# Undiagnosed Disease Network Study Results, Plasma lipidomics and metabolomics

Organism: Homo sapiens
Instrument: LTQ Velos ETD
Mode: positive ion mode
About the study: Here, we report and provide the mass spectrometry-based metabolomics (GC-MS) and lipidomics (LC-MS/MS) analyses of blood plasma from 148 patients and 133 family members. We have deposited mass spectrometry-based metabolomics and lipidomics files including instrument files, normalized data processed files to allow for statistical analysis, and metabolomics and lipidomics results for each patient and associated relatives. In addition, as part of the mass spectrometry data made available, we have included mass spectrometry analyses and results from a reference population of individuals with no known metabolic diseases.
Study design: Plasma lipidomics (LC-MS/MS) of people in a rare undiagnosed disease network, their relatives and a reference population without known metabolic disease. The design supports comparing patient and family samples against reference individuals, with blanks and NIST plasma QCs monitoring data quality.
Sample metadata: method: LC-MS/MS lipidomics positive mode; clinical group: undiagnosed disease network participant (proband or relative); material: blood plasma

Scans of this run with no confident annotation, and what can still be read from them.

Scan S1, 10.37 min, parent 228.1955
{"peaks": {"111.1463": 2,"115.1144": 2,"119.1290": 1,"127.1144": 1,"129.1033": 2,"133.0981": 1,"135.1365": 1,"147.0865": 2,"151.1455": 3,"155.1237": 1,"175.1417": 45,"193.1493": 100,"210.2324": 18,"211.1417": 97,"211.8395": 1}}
Tentative composition C13H26NO2+. Some main peaks are unassigned, so the spectrum may be mixed.

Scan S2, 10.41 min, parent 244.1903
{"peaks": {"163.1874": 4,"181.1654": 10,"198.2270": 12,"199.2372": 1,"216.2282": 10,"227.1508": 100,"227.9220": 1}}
Tentative composition C13H26NO3+. A better scan would help confirm this.

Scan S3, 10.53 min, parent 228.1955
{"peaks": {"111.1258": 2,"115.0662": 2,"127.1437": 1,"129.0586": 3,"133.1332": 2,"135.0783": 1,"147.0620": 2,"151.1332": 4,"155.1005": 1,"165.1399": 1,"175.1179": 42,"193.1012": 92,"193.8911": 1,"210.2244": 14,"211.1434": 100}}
Tentative composition C13H26NO2+. A better scan would help confirm this. Some main peaks are unassigned, so the spectrum may be mixed.
